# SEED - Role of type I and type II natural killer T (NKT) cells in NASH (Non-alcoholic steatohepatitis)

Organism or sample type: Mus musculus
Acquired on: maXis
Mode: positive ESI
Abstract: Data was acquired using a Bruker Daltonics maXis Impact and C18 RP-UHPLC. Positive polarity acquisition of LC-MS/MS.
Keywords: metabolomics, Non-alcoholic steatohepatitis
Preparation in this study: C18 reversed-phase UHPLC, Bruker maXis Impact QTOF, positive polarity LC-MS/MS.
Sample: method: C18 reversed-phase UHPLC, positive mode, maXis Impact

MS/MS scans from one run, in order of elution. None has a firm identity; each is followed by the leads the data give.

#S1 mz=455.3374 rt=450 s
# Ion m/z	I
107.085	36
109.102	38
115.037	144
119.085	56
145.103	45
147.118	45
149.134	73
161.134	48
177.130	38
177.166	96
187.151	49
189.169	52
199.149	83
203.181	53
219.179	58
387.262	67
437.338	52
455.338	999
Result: Ion C24H48NaO6+, likely [M+Na]+ of C24H48O6; structure open. A better scan would help confirm this.
Peak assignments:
107.085 = C8H11+
109.102 = C8H13+
115.037 = C3H8NaO3+
119.085 = C9H11+
145.103 = C11H13+
147.118 = C11H15+
149.134 = C11H17+
161.134 = C12H17+
177.166 = C13H21+
199.149 = C15H19+
203.181 = C15H23+
455.338 = C24H48NaO6+ (precursor)

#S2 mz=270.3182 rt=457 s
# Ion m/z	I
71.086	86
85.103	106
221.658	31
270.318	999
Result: The ion is C18H40N+. A better scan would help confirm this.

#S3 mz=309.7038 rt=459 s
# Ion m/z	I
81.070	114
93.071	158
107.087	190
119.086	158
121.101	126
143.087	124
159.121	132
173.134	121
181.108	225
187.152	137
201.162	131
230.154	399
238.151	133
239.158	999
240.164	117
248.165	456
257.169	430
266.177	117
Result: By mass alone: 107.087 C8H11+, 93.071 C7H9+, 81.070 C6H9+.

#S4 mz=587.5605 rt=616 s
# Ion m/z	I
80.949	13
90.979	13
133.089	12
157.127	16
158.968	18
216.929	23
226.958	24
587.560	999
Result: Reads as inorganic or metal-containing ion.

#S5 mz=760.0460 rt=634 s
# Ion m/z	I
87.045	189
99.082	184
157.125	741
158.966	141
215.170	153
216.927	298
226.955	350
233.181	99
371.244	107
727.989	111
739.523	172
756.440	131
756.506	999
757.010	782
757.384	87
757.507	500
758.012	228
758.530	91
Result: By mass alone: 99.082 C6H11O+, 87.045 C4H7O2+.

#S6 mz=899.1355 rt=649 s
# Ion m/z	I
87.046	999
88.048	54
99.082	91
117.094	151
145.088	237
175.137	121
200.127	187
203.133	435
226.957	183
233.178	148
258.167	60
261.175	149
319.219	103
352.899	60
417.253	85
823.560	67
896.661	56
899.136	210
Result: By mass alone: 99.082 C6H11O+, 87.046 C4H7O2+.

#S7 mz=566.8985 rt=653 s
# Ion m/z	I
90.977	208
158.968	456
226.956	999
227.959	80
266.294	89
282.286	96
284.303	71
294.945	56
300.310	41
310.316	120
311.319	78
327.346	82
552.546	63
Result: Reads as inorganic or metal-containing ion.

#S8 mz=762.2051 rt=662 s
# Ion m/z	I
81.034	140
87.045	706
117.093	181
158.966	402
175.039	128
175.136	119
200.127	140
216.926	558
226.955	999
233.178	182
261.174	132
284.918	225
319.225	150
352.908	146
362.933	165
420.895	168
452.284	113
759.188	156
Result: By mass alone: 117.093 C6H13O2+, 87.045 C4H7O2+.

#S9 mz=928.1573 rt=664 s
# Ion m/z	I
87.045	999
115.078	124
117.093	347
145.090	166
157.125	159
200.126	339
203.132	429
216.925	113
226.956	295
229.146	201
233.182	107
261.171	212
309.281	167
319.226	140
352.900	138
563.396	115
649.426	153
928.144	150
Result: By mass alone: 117.093 C6H13O2+, 87.045 C4H7O2+.

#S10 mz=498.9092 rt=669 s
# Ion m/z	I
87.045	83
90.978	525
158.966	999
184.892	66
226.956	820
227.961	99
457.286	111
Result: Probably not a sample metabolite as such: salt cluster ion, C7H3O10F6Na6+.

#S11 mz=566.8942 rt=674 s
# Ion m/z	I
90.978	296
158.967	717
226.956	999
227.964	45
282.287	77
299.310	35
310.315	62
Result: Reads as inorganic or metal-containing ion.

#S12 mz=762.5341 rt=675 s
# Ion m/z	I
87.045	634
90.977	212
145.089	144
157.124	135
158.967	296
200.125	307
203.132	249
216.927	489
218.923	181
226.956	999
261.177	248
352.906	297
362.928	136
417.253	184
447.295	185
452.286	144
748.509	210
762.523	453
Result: By mass alone: 157.124 C9H17O2+, 87.045 C4H7O2+.

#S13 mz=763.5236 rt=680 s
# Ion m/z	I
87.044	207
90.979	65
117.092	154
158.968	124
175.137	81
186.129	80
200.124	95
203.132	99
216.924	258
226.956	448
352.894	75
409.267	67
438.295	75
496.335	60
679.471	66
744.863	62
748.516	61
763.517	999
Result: By mass alone: 117.092 C6H13O2+, 87.044 C4H7O2+.

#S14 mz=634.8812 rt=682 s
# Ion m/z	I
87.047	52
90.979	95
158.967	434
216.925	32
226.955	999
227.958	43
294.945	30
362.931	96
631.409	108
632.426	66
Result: Reads as inorganic or metal-containing ion.

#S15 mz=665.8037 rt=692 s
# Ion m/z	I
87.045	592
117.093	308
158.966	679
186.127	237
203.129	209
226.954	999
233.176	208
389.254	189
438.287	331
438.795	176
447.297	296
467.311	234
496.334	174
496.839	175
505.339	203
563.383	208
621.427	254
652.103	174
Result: By mass alone: 117.093 C6H13O2+, 87.045 C4H7O2+.

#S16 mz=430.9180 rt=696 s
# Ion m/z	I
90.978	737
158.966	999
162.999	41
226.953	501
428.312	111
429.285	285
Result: Probably not a sample metabolite as such: salt cluster ion, C6H6O12Na7+.

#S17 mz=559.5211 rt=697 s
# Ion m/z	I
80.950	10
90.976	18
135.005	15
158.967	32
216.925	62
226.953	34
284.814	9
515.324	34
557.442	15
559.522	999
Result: The ion is C34H68N2NaO2+. This ion alone may not settle the call.

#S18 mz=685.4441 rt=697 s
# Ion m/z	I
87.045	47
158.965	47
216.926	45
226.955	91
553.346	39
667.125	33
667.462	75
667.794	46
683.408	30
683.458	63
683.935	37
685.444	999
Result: Best ion formula, uncertain: C42H63NaO4P+. This ion alone may not settle the call.

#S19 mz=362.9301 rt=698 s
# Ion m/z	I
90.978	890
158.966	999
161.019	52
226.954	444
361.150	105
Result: Reads as inorganic or metal-containing ion.

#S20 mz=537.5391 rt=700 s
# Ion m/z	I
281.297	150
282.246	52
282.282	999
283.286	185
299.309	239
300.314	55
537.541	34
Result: [M+H]+ of C34H68N2O2; a weak lead is N-[2-(hexadecanoylamino)ethyl]hexadecanamide, CCCCCCCCCCCCCCCC(=O)NCCNC(=O)CCCCCCCCCCCCCCC or something close to it. Class: Fatty Acyls.
Peak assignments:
281.297 = C18H37N2+
282.246 = C17H32NO2+
282.282 = C18H36NO+
299.309 = C18H39N2O+
537.541 = C34H69N2O2+ (precursor)
Structure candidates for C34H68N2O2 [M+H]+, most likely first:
N-[2-(hexadecanoylamino)ethyl]hexadecanamide, CCCCCCCCCCCCCCCC(=O)NCCNC(=O)CCCCCCCCCCCCCCC (0.68)
other (0.32)

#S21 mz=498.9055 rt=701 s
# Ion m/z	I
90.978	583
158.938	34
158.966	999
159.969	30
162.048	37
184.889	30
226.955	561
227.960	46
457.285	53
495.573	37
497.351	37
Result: Probably not a sample metabolite as such: salt cluster ion, C7H3O10F6Na6+.

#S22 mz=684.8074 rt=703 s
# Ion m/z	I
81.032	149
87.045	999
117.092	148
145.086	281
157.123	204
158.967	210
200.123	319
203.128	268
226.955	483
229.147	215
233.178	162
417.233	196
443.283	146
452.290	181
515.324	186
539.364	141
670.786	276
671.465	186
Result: Reads as inorganic or metal-containing ion. A better scan would help confirm this.

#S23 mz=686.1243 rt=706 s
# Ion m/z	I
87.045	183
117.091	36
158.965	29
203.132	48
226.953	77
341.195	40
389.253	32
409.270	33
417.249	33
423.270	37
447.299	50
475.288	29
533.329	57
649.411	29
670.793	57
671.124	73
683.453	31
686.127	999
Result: Reads as inorganic or metal-containing ion. A better scan would help confirm this.

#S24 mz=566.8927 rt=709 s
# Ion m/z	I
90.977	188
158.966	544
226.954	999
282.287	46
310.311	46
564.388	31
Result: Reads as inorganic or metal-containing ion.

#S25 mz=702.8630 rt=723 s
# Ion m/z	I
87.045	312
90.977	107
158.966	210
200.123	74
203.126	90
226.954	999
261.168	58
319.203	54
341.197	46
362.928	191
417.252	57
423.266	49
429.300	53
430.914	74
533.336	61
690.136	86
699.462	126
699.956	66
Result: Probably not a sample metabolite as such: salt cluster ion, C7H14O21P2Na9+. A better scan would help confirm this.
